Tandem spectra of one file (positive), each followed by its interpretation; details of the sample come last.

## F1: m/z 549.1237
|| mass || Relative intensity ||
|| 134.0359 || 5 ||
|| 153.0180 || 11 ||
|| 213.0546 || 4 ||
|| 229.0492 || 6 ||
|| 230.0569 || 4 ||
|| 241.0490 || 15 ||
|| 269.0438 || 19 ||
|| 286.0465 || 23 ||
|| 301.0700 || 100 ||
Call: [M+H]+ of C25H24O14; a weak lead is COc1ccc(-c2coc3cc(OC4OC(COC(=O)CC(=O)O)C(O)C(O)C4O)cc(O)c3c2=O)cc1O or something close to it. Likely class: Isoflavonoids. Confidence 0.52. Collision energy 27.5.
Peaks:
- 153.0180 C7H5O4+
- 229.0492 C13H9O4+
- 241.0490 C14H9O4+
- 269.0438 C15H9O5+
- 286.0465 C15H10O6+•
- 301.0700 C16H13O6+

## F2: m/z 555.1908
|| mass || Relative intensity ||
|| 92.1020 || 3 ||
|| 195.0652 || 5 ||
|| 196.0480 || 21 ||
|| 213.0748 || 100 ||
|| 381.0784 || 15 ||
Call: Formula candidates: C35H27N2O5+ (88% of fragment height). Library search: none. Collision energy 27.5.

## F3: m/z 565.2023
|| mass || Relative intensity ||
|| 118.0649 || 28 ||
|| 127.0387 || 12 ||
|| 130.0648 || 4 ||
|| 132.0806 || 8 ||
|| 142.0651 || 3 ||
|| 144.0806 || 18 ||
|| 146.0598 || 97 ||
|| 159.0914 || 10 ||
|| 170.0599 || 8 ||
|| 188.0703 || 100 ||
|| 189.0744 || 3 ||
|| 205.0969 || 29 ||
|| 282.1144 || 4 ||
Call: By mass alone: 159.0914 C10H11N2+, 144.0806 C10H10N+, 132.0806 C9H10N+, 127.0387 C6H7O3+, 118.0649 C8H8N+. No formula scored well. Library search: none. Collision energy 27.5.

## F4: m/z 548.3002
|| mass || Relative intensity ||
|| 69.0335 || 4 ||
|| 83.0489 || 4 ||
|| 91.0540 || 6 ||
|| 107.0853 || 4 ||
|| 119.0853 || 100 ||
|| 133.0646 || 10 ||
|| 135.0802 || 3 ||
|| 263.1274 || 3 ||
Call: Formula candidates: C33H42NO6+ (96% of fragment height). If C33H42NO6+: assigned ions: 133.0646 C9H9O+, 119.0853 C9H11+, 107.0853 C8H11+, 91.0540 C7H7+, 69.0335 C4H5O+. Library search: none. Collision energy 27.5.

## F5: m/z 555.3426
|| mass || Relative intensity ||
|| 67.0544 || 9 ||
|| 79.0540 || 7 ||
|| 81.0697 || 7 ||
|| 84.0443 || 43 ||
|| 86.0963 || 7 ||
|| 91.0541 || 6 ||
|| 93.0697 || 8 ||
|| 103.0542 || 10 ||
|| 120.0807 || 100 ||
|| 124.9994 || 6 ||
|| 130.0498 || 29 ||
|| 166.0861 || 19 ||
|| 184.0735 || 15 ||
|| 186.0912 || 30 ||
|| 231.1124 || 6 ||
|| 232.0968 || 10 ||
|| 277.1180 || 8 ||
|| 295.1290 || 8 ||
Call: Best ion formula, uncertain: C32H47N2O6+. Confidence 0.70. Collision energy 27.5.
Peaks:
- 67.0544 C5H7+
- 79.0540 C6H7+
- 81.0697 C6H9+
- 84.0443 C4H6NO+
- 86.0963 C5H12N+
- 91.0541 C7H7+
- 93.0697 C7H9+
- 103.0542 C8H7+
- 120.0807 C8H10N+
- 130.0498 C5H8NO3+
- 166.0861 C9H12NO2+
- 184.0735 C9H12O4+•
- 186.0912 C12H12NO+
- 231.1124 C13H15N2O2+
- 232.0968 C13H14NO3+
- 277.1180 C14H17N2O4+
- 295.1290 C14H19N2O5+

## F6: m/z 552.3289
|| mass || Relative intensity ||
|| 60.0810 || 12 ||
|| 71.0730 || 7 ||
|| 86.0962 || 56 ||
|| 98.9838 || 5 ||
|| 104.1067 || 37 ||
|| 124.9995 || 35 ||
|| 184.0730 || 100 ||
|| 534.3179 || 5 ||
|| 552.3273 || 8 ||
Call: A weak lead: LPC 18:2;O2, C26H50NO9P, [M+H]+. Confidence 0.90. Collision energy 27.5.
Peaks:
- 60.0810 C3H10N+
- 86.0962 C5H12N+
- 98.9838 H4O4P+
- 104.1067 C5H14NO+
- 124.9995 C2H6O4P+
- 184.0730 C5H15NO4P+
- 534.3179 C26H49NO8P+ (loss of H2O)
- 552.3273 C26H51NO9P+ precursor

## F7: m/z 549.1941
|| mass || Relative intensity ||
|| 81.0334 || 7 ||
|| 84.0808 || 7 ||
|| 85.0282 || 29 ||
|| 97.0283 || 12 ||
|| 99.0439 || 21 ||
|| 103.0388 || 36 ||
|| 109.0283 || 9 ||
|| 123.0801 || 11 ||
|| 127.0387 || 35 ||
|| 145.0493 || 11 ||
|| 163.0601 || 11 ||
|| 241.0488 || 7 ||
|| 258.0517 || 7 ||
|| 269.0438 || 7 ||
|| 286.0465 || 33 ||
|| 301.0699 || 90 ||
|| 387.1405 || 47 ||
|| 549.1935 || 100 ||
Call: Best ion formula, uncertain: C25H34NaO12+. Confidence 0.59. Collision energy 27.5.
Peaks:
- 81.0334 C5H5O+
- 85.0282 C4H5O2+
- 97.0283 C5H5O2+
- 99.0439 C5H7O2+
- 103.0388 C4H7O3+
- 109.0283 C6H5O2+
- 123.0801 C8H11O+
- 127.0387 C6H7O3+
- 145.0493 C6H9O4+
- 163.0601 C6H11O5+
- 241.0488 C14H9O4+
- 269.0438 C15H9O5+
- 286.0465 C15H10O6+•
- 301.0699 C16H13O6+
- 387.1405 C19H24NaO7+ (loss of C6H10O5)
- 549.1935 C25H34NaO12+ precursor

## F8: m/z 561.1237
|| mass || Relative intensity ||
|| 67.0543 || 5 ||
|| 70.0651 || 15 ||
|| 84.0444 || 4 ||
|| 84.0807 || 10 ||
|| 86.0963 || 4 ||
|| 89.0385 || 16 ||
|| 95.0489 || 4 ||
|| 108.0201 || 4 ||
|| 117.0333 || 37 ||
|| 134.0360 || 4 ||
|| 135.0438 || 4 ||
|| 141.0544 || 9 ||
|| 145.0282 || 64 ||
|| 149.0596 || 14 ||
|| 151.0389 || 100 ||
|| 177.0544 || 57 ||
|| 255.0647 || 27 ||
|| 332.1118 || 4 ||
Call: By mass alone: 141.0544 C7H9O3+, 89.0385 C7H5+, 84.0807 C5H10N+, 70.0651 C4H8N+, 67.0543 C5H7+. No formula scored well. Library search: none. Collision energy 27.5.

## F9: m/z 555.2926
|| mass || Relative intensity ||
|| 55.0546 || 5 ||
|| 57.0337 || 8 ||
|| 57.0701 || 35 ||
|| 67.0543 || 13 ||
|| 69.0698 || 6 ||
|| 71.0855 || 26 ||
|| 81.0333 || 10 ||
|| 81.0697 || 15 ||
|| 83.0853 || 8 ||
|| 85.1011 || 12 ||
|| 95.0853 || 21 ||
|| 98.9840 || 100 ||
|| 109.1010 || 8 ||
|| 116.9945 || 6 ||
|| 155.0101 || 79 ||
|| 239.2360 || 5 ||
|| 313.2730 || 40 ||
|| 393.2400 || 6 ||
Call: Probably LPI 16:0, C25H49O12P, as [M+H-H2O]+. Confidence 0.81. Collision energy 27.5.
Peaks:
- 55.0546 C4H7+
- 57.0337 C3H5O+
- 57.0701 C4H9+
- 67.0543 C5H7+
- 69.0698 C5H9+
- 71.0855 C5H11+
- 81.0333 C5H5O+
- 81.0697 C6H9+
- 83.0853 C6H11+
- 85.1011 C6H13+
- 95.0853 C7H11+
- 98.9840 H4O4P+
- 109.1010 C8H13+
- 155.0101 C3H8O5P+
- 239.2360 C16H31O+
- 313.2730 C19H37O3+
- 393.2400 C19H38O6P+ (loss of C6H10O5)

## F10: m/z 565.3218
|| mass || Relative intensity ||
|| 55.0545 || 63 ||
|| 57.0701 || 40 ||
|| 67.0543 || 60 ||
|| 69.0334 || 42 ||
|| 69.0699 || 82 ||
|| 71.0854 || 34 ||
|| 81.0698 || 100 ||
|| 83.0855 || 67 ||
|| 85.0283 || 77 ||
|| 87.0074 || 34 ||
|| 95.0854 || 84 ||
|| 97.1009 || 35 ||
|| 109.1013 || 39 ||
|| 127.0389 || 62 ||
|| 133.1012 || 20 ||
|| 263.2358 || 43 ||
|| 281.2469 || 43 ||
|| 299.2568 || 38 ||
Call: Best ion formula, uncertain: C27H49O12+. Confidence 0.57. Collision energy 27.5.
Peaks:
- 55.0545 C4H7+
- 57.0701 C4H9+
- 67.0543 C5H7+
- 69.0334 C4H5O+
- 69.0699 C5H9+
- 71.0854 C5H11+
- 81.0698 C6H9+
- 83.0855 C6H11+
- 85.0283 C4H5O2+
- 87.0074 C3H3O3+
- 95.0854 C7H11+
- 97.1009 C7H13+
- 109.1013 C8H13+
- 127.0389 C6H7O3+
- 133.1012 C10H13+
- 263.2358 C18H31O+
- 281.2469 C18H33O2+
- 299.2568 C18H35O3+

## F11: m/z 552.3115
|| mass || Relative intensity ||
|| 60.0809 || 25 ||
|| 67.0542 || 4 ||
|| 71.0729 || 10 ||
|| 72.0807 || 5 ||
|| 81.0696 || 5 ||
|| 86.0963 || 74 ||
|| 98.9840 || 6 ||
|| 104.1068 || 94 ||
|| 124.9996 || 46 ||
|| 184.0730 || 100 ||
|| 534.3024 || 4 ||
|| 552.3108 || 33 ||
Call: By mass alone: 104.1068 C5H14NO+, 86.0963 C5H12N+, 60.0809 C3H10N+. Formula candidates: C26H51NO7PS+ (100% of fragment height). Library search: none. Collision energy 27.5.

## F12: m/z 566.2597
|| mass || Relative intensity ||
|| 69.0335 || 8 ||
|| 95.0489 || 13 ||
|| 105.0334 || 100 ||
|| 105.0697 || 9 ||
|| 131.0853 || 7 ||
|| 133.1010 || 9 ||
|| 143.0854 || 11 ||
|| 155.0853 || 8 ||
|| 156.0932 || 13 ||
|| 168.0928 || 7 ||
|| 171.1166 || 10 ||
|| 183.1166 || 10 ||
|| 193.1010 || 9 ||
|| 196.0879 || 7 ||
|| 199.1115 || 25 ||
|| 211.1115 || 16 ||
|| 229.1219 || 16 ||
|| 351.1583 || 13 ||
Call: Likely formula C28H36O11 ([M+NH4]+, ion C28H40NO11+). Likely class: Prenol lipids. Confidence 0.86. Collision energy 27.5.
Chance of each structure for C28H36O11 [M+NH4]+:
- CC(=O)OCC12CC(OC(C)=O)CC(C)(O)C13OC(C)(C)C(C(OC(C)=O)C2OC(=O)c1ccccc1)C3O: 0.14
- CC(=O)OCC12C(OC(C)=O)CCC(C)(O)C13OC(C)(C)C(C(O)C2OC(=O)c1ccccc1)C3OC(C)=O: 0.07
- CC(=O)OCC12C(O)CCC(C)(O)C13OC(C)(C)C(C(OC(C)=O)C2OC(=O)c1ccccc1)C3OC(C)=O: 0.04
- CC(=O)OCC12C(OC(=O)c3ccccc3)CCC(C)(O)C13OC(C)(C)C(C(O)C2OC(C)=O)C3OC(C)=O: 0.04
- other: 0.71
Peaks:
- 69.0335 C4H5O+
- 95.0489 C6H7O+
- 105.0334 C7H5O+
- 105.0697 C8H9+
- 131.0853 C10H11+
- 133.1010 C10H13+
- 143.0854 C11H11+
- 155.0853 C12H11+
- 156.0932 C12H12+•
- 171.1166 C13H15+
- 183.1166 C14H15+
- 193.1010 C15H13+
- 199.1115 C14H15O+
- 211.1115 C15H15O+
- 229.1219 C15H17O2+

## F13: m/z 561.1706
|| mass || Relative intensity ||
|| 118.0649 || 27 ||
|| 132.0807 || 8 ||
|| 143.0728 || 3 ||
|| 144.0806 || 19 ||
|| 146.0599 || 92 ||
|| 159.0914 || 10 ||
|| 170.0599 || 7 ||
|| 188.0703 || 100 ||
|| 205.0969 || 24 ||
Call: By mass alone: 159.0914 C10H11N2+, 144.0806 C10H10N+, 132.0807 C9H10N+, 118.0649 C8H8N+. Formula candidates: C26H29N2O12+ (94% of fragment height). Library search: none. Collision energy 27.5.

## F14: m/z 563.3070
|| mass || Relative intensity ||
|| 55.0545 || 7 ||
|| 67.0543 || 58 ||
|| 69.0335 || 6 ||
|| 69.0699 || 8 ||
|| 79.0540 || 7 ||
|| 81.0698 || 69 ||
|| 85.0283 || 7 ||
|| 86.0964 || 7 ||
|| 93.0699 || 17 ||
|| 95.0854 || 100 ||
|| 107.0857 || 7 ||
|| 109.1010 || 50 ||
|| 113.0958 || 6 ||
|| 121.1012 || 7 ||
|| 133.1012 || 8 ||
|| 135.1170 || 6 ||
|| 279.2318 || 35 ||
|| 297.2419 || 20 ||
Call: Formula candidates: C27H47O12+ (97% of fragment height). The first would be C27H46O12 as [M+H]+. If C27H47O12+: fragment formulas: 297.2419 C18H33O3+, 279.2318 C18H31O2+, 135.1170 C10H15+, 133.1012 C10H13+, 121.1012 C9H13+, 113.0958 C7H13O+, 109.1010 C8H13+, 107.0857 C8H11+, 95.0854 C7H11+, 93.0699 C7H9+, 85.0283 C4H5O2+, 81.0698 C6H9+, 79.0540 C6H7+, 69.0699 C5H9+, 69.0335 C4H5O+, 67.0543 C5H7+, 55.0545 C4H7+. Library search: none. Collision energy 27.5.

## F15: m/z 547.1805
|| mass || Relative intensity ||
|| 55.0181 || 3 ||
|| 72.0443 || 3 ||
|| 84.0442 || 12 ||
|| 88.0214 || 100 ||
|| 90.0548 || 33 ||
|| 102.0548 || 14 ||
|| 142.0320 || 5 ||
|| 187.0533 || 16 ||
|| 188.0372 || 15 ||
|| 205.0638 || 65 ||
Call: By mass alone: 102.0548 C4H8NO2+, 90.0548 C3H8NO2+, 84.0442 C4H6NO+. No formula scored well. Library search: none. Collision energy 27.5.

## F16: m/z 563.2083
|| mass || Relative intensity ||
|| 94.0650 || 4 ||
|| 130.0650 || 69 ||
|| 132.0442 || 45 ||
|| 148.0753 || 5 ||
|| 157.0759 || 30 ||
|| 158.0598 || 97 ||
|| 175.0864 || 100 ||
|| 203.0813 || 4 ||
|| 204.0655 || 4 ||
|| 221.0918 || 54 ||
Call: Formula candidates: C23H35N2O14+ (98% of fragment height). If C23H35N2O14+: peaks explained: 221.0918 C11H13N2O3+, 175.0864 C10H11N2O+, 158.0598 C10H8NO+, 157.0759 C10H9N2+, 148.0753 C9H10NO+, 132.0442 C8H6NO+, 130.0650 C9H8N+, 94.0650 C6H8N+. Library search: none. Collision energy 27.5.

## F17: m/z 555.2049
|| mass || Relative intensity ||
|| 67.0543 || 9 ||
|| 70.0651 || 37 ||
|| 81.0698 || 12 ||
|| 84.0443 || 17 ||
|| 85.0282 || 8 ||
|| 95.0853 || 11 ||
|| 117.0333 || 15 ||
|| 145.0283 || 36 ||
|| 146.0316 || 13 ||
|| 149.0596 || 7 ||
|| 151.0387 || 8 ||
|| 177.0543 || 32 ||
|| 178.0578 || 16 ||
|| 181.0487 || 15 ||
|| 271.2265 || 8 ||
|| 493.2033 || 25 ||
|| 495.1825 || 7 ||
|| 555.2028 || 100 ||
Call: Losses from the precursor: C2H4O2 to 495.1825. By mass alone: 95.0853 C7H11+, 85.0282 C4H5O2+, 84.0443 C4H6NO+, 81.0698 C6H9+, 70.0651 C4H8N+, 67.0543 C5H7+. Formula candidates: C21H35N2O15+ (100% of fragment height). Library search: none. Collision energy 27.5.

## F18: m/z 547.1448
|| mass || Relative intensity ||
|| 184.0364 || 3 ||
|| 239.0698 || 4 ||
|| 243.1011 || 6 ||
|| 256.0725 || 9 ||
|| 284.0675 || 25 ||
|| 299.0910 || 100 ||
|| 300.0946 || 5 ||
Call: [M+H]+ of C26H26O13; a weak lead is 6''-O-Malonylwistin, COc1ccc(-c2coc3cc(OC4OC(COC(=O)CC(=O)O)C(O)C(O)C4O)c(OC)cc3c2=O)cc1 or something close to it. Likely class: Isoflavonoids. Confidence 0.60. Collision energy 27.5.
Chance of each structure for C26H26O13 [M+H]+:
- 6''-O-Malonylwistin, COc1ccc(-c2coc3cc(OC4OC(COC(=O)CC(=O)O)C(O)C(O)C4O)c(OC)cc3c2=O)cc1: 0.60
- other: 0.40
Peaks:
- 239.0698 C15H11O3+
- 243.1011 C15H15O3+
- 284.0675 C16H12O5+•
- 299.0910 C17H15O5+

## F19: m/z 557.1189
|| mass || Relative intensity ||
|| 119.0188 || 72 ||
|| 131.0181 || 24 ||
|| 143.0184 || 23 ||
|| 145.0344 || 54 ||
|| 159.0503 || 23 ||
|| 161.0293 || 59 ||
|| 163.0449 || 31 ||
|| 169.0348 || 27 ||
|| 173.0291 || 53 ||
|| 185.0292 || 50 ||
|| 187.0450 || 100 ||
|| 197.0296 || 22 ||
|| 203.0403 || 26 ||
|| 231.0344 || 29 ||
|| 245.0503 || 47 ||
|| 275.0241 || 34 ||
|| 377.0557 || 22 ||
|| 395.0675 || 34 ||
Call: Losses from the precursor: C6H12O6 to 377.0557. No formula scored well. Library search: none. Collision energy 27.5.

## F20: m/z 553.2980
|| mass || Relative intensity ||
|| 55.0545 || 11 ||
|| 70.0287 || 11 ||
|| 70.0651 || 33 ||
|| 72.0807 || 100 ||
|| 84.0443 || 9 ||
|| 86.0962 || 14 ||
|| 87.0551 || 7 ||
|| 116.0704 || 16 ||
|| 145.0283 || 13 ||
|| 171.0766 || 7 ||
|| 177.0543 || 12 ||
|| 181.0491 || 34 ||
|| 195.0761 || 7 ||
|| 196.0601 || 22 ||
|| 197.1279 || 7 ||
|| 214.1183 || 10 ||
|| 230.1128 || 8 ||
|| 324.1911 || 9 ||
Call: Best ion formula, uncertain: C23H42N6NaO8+. The call may need more than this one scan. Confidence 0.64. Collision energy 27.5.
Peaks:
- 55.0545 C4H7+
- 70.0287 C3H4NO+
- 70.0651 C4H8N+
- 72.0807 C4H10N+
- 84.0443 C4H6NO+
- 86.0962 C5H12N+
- 87.0551 C3H7N2O+
- 116.0704 C5H10NO2+
- 145.0283 C9H5O2+
- 171.0766 C7H11N2O3+
- 177.0543 C10H9O3+
- 195.0761 C9H11N2O3+
- 197.1279 C10H17N2O2+
- 214.1183 C9H16N3O3+
- 230.1128 C9H16N3O4+
- 324.1911 C16H26N3O4+

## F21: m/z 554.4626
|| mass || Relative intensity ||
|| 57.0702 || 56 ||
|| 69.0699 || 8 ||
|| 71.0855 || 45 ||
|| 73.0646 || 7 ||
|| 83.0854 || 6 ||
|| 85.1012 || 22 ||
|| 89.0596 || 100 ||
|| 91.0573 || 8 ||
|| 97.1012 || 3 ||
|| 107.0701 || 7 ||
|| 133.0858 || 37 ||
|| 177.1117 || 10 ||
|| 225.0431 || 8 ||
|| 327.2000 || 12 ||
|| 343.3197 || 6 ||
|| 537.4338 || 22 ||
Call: [M+NH4]+ of C29H60O8; a weak lead is CCCCCCCCCCCCCCCOCCOCCOCCOCCOCCOCCOCCO or something close to it. Likely class: Organooxygen compounds. Confidence 0.64. Collision energy 27.5.
Chance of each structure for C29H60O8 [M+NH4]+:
- CCCCCCCCCCCCCCCOCCOCCOCCOCCOCCOCCOCCO: 0.64
- other: 0.36
Peaks:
- 57.0702 C4H9+
- 69.0699 C5H9+
- 71.0855 C5H11+
- 73.0646 C4H9O+
- 83.0854 C6H11+
- 85.1012 C6H13+
- 107.0701 C4H11O3+
- 327.2000 C14H31O8+
- 537.4338 C29H61O8+ (loss of NH3)

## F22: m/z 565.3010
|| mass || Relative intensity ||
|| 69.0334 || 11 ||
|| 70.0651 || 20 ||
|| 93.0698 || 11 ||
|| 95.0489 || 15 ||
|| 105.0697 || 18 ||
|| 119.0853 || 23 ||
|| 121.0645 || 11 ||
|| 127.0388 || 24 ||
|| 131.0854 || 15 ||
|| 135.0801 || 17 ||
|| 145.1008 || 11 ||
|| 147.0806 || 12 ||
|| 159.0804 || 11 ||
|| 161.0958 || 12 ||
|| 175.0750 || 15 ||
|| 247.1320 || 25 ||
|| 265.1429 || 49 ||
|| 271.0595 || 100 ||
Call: By mass alone: 145.1008 C11H13+, 135.0801 C9H11O+, 131.0854 C10H11+, 127.0388 C6H7O3+, 121.0645 C8H9O+, 119.0853 C9H11+, 105.0697 C8H9+, 95.0489 C6H7O+, 93.0698 C7H9+, 70.0651 C4H8N+, 69.0334 C4H5O+. No formula scored well. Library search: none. Collision energy 27.5.

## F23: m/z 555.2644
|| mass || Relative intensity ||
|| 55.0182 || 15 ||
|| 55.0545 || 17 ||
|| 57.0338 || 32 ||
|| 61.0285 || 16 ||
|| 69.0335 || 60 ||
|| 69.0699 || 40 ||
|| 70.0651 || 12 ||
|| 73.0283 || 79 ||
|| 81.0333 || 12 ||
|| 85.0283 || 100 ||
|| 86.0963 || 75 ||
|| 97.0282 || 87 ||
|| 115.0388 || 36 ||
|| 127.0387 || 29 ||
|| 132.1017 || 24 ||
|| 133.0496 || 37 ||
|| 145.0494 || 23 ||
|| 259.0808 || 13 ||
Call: By mass alone: 145.0494 C6H9O4+, 133.0496 C5H9O4+, 132.1017 C6H14NO2+, 127.0387 C6H7O3+, 115.0388 C5H7O3+, 97.0282 C5H5O2+, 86.0963 C5H12N+, 85.0283 C4H5O2+, 81.0333 C5H5O+, 73.0283 C3H5O2+, 70.0651 C4H8N+, 69.0699 C5H9+, 69.0335 C4H5O+, 61.0285 C2H5O2+, 57.0338 C3H5O+, 55.0545 C4H7+, 55.0182 C3H3O+. No formula scored well. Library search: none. Collision energy 27.5.

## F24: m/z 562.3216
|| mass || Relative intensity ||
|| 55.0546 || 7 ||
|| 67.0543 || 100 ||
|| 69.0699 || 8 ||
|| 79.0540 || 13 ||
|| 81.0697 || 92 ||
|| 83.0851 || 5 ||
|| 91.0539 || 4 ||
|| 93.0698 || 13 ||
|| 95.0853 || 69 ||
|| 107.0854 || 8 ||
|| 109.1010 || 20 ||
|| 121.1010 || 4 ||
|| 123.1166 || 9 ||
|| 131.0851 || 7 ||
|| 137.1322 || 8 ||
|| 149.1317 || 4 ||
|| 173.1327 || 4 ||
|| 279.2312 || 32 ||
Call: Formula candidates: C27H48NO11+ (100% of fragment height). If C27H48NO11+: main product ions: 279.2312 C18H31O2+, 173.1327 C13H17+, 149.1317 C11H17+, 137.1322 C10H17+, 131.0851 C10H11+, 123.1166 C9H15+, 121.1010 C9H13+, 109.1010 C8H13+, 107.0854 C8H11+, 95.0853 C7H11+, 93.0698 C7H9+, 83.0851 C6H11+, 81.0697 C6H9+, 79.0540 C6H7+, 69.0699 C5H9+, 67.0543 C5H7+, 55.0546 C4H7+. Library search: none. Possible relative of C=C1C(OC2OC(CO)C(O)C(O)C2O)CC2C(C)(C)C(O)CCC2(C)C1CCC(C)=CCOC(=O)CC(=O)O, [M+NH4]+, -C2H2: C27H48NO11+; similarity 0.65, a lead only. Collision energy 27.5.

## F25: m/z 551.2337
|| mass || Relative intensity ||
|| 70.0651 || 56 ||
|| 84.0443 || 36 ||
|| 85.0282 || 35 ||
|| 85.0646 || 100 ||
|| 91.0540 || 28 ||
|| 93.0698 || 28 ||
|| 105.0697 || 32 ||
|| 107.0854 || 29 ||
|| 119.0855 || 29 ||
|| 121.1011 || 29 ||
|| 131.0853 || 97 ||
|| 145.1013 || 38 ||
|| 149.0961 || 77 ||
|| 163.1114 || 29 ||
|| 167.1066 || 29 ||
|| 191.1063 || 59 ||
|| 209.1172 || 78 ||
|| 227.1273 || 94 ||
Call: Losses from the precursor: C12H20O10 to 227.1273. By mass alone: 163.1114 C11H15O+, 149.0961 C10H13O+, 145.1013 C11H13+, 131.0853 C10H11+, 121.1011 C9H13+, 119.0855 C9H11+, 107.0854 C8H11+, 105.0697 C8H9+, 93.0698 C7H9+, 91.0540 C7H7+, 85.0646 C5H9O+, 85.0282 C4H5O2+, 84.0443 C4H6NO+, 70.0651 C4H8N+. No formula scored well. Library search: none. Collision energy 27.5.

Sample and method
Species named by the depositors: Glycine max
Mass spectrometer: Q Exactive
Project: Reference metabolome of Glycine max, several tissues, redundant spectra removed
